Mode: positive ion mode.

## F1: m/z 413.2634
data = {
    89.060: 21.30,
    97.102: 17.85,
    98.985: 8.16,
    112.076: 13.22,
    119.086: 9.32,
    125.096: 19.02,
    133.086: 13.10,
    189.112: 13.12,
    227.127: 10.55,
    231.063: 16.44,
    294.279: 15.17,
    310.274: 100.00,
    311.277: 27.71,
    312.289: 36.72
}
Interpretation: By mass alone: 125.096 C8H13O+, 119.086 C9H11+, 112.076 C6H10NO+, 97.102 C7H13+, 89.060 C4H9O2+. Commonly read as 89.060 (polyethylene glycol unit), though other structures fit. No formula scored well. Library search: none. Retention time: 286 s.

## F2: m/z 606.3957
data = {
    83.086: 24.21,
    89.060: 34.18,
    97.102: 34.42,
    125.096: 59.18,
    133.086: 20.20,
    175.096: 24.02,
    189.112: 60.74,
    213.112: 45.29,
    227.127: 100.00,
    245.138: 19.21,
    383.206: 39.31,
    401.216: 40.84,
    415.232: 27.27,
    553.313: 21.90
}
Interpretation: By mass alone: 125.096 C8H13O+, 97.102 C7H13+, 89.060 C4H9O2+, 83.086 C6H11+. Commonly read as 89.060 (polyethylene glycol unit), though other structures fit. No formula scored well. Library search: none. Retention time: 283 s.

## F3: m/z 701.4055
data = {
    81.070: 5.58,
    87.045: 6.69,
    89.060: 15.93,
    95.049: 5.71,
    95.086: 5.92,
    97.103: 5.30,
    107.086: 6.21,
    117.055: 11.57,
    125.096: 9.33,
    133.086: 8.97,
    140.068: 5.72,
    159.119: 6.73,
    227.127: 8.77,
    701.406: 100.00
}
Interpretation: By mass alone: 125.096 C8H13O+, 117.055 C5H9O3+, 107.086 C8H11+, 95.086 C7H11+, 95.049 C6H7O+, 89.060 C4H9O2+, 87.045 C4H7O2+, 81.070 C6H9+. Commonly read as 89.060 (polyethylene glycol unit), though other structures fit. No formula scored well. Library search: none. Retention time: 278 s.

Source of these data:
Source given for the study: drinking fountain
MS platform: Q Exactive
Preparation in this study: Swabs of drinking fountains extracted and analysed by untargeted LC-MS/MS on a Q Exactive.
Setting: public drinking fountain
Material: drinking fountain swab
Dataset: Wide MS Course Human Habitat Group 5
